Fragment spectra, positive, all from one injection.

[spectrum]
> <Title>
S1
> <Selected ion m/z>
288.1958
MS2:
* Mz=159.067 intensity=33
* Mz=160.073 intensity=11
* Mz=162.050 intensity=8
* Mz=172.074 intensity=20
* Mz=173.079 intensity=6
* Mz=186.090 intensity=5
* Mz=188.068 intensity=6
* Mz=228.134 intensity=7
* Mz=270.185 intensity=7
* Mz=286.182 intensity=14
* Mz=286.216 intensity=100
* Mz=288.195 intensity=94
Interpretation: Composition C18H26NO2+; not identified further. This scan alone may not settle the call. Elutes at 477 s.

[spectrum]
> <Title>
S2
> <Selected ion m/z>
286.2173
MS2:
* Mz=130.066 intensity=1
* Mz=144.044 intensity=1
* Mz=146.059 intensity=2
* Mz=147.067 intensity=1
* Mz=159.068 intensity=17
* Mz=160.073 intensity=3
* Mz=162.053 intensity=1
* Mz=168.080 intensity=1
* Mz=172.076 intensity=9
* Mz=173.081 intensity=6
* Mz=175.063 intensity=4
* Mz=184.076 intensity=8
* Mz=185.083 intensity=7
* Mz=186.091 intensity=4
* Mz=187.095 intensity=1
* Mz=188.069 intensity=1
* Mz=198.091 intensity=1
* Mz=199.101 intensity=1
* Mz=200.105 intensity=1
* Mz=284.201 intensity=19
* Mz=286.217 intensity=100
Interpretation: Formula candidates: C19H28NO+ (56% of fragment height). If right, neutral C19H27NO, [M+H]+. Under C19H28NO+: peaks explained: 186.091 C12H12NO+, 172.076 C11H10NO+, 146.059 C9H8NO+, 130.066 C9H8N+. Elutes at 482 s.

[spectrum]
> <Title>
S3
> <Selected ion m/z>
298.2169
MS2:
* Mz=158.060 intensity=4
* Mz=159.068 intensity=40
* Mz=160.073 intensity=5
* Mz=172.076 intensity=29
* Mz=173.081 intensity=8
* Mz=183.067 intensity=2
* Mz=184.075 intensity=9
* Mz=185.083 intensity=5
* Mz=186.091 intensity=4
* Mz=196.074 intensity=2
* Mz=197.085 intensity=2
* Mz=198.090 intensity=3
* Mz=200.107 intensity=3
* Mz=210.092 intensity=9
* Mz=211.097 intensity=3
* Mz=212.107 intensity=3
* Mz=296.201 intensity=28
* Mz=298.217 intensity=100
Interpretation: Likely formula C20H27NO ([M+H]+, ion C20H28NO+). Estimated probability 0.99. Elutes at 495 s.
Assigned peaks: 158.060: C10H8NO+; 172.076: C11H10NO+; 184.075: C12H10NO+; 186.091: C12H12NO+; 198.090: C13H12NO+; 200.107: C13H14NO+ (C7H14 lost); 212.107: C14H14NO+ (C6H14 lost); 298.217: precursor
Candidates for C20H27NO [M+H]+, with the chance of each: 2-undec-3-enyl-1H-quinolin-4-one, CCCCCCCC=CCCc1cc(=O)c2ccccc2[nH]1 0.30; 3-ethyl-2-non-1-enyl-1H-quinolin-4-one, CCCCCCCC=Cc1[nH]c2ccccc2c(=O)c1CC 0.07; 4-heptyl-2,3,4,10-tetrahydro-1H-acridin-9-one, CCCCCCCC1CCCc2c1[nH]c1ccccc1c2=O 0.04; other 0.59

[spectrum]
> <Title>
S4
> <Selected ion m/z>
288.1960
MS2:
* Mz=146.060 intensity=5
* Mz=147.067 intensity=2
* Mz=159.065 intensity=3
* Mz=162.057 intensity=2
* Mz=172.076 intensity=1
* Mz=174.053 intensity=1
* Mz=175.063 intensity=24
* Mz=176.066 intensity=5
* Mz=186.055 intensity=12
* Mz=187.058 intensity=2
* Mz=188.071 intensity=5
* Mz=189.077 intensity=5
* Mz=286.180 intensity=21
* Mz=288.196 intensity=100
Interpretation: Composition C18H26NO2+; not identified further. Elutes at 506 s.

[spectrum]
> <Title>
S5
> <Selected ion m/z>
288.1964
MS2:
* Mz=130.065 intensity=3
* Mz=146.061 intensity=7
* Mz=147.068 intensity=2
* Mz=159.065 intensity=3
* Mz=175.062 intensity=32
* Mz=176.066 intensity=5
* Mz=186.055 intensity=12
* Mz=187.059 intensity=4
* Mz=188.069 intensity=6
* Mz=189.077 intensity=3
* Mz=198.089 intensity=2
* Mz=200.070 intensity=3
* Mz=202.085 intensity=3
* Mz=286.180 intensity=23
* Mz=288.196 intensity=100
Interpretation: Composition C18H26NO2+; not identified further. Elutes at 508 s.

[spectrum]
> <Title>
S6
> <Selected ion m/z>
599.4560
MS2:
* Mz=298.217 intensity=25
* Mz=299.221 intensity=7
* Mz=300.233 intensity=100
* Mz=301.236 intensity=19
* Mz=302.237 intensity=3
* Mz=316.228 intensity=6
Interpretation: Tentative composition C40H59N2O2+. Estimated probability 0.78. Elutes at 509 s.
Assigned peaks: 298.217: C20H28NO+; 300.233: C20H30NO+; 316.228: C20H30NO2+

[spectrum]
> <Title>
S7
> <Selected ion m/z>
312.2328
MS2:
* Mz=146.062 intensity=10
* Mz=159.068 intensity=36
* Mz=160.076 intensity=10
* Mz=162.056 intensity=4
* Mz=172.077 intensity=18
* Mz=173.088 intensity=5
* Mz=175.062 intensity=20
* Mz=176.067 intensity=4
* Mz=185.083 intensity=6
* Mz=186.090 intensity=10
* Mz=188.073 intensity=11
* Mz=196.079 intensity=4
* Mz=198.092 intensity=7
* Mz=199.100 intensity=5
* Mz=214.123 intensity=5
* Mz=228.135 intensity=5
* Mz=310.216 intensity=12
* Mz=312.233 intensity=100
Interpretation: Likely formula C21H29NO ([M+H]+, ion C21H30NO+). This scan alone may not settle the call. Estimated probability 0.90. Elutes at 510 s.
Assigned peaks: 160.076: C10H10NO+; 172.077: C11H10NO+; 186.090: C12H12NO+; 198.092: C13H12NO+; 214.123: C14H16NO+ (C7H14 lost); 312.233: precursor
Candidates for C21H29NO [M+H]+, with the chance of each: 2-(3'-(2'-hexylcyclopropyl)propyl)-4-hydroxyquinoline, CCCCCCC1CC1CCCc1cc(=O)c2ccccc2[nH]1 0.08; CCCCCCCCCC=CCc1cc(=O)c2ccccc2[nH]1 (in silico) 0.07; other 0.85

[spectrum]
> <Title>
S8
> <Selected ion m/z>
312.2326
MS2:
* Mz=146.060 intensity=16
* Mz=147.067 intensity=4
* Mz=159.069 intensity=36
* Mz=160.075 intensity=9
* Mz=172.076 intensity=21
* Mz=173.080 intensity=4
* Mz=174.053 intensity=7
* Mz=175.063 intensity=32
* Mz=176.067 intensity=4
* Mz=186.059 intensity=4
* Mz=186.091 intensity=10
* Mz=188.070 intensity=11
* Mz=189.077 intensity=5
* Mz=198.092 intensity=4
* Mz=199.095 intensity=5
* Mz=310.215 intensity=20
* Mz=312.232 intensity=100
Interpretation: Composition C21H30NO+; not identified further. This scan alone may not settle the call. Elutes at 512 s.

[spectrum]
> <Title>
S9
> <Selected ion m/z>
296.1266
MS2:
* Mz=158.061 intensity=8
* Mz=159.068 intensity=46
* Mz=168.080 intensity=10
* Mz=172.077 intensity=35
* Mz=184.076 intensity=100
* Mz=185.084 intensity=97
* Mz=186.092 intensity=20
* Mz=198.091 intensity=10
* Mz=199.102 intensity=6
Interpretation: Formula candidates: C18H18NO3+ (95% of fragment height). If right, neutral C18H17NO3, [M+H]+. Under C18H18NO3+: peaks explained: 198.091 C13H12NO+, 186.092 C12H12NO+, 184.076 C12H10NO+, 172.077 C11H10NO+, 168.080 C12H10N+, 158.061 C10H8NO+. Elutes at 512 s.

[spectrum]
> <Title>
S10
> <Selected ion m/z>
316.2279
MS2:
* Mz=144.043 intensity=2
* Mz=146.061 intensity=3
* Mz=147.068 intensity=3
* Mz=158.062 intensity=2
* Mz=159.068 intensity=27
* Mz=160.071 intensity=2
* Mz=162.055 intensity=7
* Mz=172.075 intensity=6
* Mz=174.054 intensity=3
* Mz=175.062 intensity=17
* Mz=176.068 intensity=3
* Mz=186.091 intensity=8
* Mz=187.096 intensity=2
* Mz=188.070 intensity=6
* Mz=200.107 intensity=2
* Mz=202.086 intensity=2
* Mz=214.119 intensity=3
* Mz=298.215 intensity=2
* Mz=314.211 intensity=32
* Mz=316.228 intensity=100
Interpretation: Likely formula C20H29NO2 ([M+H]+, ion C20H30NO2+). Class: Quinolines and derivatives. Estimated probability 0.98. Elutes at 520 s.
Assigned peaks: 144.043: C9H6NO+; 146.061: C9H8NO+; 162.055: C9H8NO2+; 172.075: C11H10NO+; 174.054: C10H8NO2+; 186.091: C12H12NO+; 188.070: C11H10NO2+; 200.107: C13H14NO+; 202.086: C12H12NO2+; 298.215: C20H28NO+ (H2O lost); 316.228: precursor
Candidates for C20H29NO2 [M+H]+, with the chance of each: 1-hydroxy-2-undecylquinolin-4-one, CCCCCCCCCCCc1cc(=O)c2ccccc2n1O 0.50; 3-hydroxy-2-undecyl-1H-quinolin-4-one, CCCCCCCCCCCc1[nH]c2ccccc2c(=O)c1O 0.07; 2-decyl-1-hydroxy-3-methylquinolin-4-one, CCCCCCCCCCc1c(C)c(=O)c2ccccc2n1O 0.04; other 0.39

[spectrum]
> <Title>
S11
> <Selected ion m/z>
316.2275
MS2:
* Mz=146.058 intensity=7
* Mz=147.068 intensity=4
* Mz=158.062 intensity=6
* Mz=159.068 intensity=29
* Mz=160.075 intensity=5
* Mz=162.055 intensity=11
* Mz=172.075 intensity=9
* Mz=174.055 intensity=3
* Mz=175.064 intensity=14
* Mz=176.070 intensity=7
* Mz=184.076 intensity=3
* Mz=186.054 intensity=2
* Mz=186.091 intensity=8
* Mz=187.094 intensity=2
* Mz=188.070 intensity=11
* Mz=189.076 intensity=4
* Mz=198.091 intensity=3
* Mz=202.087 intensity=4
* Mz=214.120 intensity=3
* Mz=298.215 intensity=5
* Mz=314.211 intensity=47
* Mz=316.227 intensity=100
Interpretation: Likely formula C20H29NO2 ([M+H]+, ion C20H30NO2+). Estimated probability 0.98. Elutes at 521 s.
Assigned peaks: 160.075: C10H10NO+; 162.055: C9H8NO2+; 172.075: C11H10NO+; 174.055: C10H8NO2+; 176.070: C10H10NO2+; 186.091: C12H12NO+; 188.070: C11H10NO2+; 202.087: C12H12NO2+; 298.215: C20H28NO+ (H2O lost); 316.227: precursor
Candidates for C20H29NO2 [M+H]+, with the chance of each: 1-hydroxy-2-undecylquinolin-4-one, CCCCCCCCCCCc1cc(=O)c2ccccc2n1O 0.50; 3-hydroxy-2-undecyl-1H-quinolin-4-one, CCCCCCCCCCCc1[nH]c2ccccc2c(=O)c1O 0.07; 2-decyl-1-hydroxy-3-methylquinolin-4-one, CCCCCCCCCCc1c(C)c(=O)c2ccccc2n1O 0.04; other 0.39

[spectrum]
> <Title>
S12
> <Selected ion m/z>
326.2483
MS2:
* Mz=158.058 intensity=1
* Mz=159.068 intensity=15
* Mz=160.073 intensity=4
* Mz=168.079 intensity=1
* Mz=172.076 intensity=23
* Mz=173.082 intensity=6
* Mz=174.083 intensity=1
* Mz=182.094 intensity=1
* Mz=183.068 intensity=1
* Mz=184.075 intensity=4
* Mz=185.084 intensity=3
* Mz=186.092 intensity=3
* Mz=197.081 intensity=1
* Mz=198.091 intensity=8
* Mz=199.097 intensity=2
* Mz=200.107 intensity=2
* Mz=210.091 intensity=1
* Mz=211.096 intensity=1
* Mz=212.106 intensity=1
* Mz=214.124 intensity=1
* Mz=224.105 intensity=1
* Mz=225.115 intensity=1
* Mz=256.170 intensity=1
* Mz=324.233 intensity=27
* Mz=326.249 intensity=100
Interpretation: Likely formula C22H31NO ([M+H]+, ion C22H32NO+). Class: Quinolines and derivatives. Estimated probability 0.95. Elutes at 523 s.
Assigned peaks: 172.076: C11H10NO+; 184.075: C12H10NO+; 186.092: C12H12NO+; 198.091: C13H12NO+; 200.107: C13H14NO+; 214.124: C14H16NO+; 326.249: precursor
Candidates for C22H31NO [M+H]+, with the chance of each: 2-[(E)-tridec-4-enyl]-1H-quinolin-4-one, CCCCCCCCC=CCCCc1cc(=O)c2ccccc2[nH]1 0.30; other 0.70

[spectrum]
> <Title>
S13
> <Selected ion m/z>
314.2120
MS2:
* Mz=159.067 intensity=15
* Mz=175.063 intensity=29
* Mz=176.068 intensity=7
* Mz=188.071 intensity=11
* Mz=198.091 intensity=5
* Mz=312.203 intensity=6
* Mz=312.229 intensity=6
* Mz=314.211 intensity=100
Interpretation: Likely formula C20H27NO2 ([M+H]+, ion C20H28NO2+). Estimated probability 0.89. Elutes at 525 s.
Assigned peaks: 188.071: C11H10NO2+; 198.091: C13H12NO+; 314.211: precursor
Candidates for C20H27NO2 [M+H]+, with the chance of each: 1-hydroxy-2-[(Z)-undec-4-enyl]quinolin-4-one, CCCCCCC=CCCCc1cc(=O)c2ccccc2n1O 0.30; other 0.70

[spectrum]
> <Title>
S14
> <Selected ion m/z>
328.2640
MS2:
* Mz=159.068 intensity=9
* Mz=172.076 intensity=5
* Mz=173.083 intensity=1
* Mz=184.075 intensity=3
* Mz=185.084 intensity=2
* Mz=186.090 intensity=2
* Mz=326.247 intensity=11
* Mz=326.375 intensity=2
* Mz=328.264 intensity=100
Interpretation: Composition C22H34NO+; not identified further. Elutes at 563 s.

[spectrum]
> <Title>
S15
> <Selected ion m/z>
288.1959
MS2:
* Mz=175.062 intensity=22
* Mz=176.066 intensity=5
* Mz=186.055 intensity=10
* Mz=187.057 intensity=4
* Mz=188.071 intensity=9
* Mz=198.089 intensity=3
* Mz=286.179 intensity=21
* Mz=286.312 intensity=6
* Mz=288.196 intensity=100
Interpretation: Composition C18H26NO2+; not identified further. Elutes at 570 s.

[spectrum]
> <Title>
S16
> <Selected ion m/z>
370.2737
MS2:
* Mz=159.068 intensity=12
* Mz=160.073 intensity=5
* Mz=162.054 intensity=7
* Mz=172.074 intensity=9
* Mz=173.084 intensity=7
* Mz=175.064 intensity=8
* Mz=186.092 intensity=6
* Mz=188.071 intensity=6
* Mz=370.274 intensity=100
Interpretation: Likely formula C24H35NO2 ([M+H]+, ion C24H36NO2+). Class: Quinolines and derivatives. Estimated probability 0.79. Elutes at 571 s.
Assigned peaks: 162.054: C9H8NO2+; 172.074: C11H10NO+; 186.092: C12H12NO+; 188.071: C11H10NO2+; 370.274: precursor
Candidates for C24H35NO2 [M+H]+, with the chance of each: CCCCCCC=CCCCCCCCc1cc(O)c2ccccc2[n+]1[O-] (in silico) 0.15; other 0.85

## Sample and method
Organism or sample type: Pseudomonas aeruginosa
Instrument: maXis
Health: cystic fibrosis lung isolate
Medium: LB
Strain: PAO1
Material: bacterial culture
Data set: MicrobialIsolates CFlungs
Accession: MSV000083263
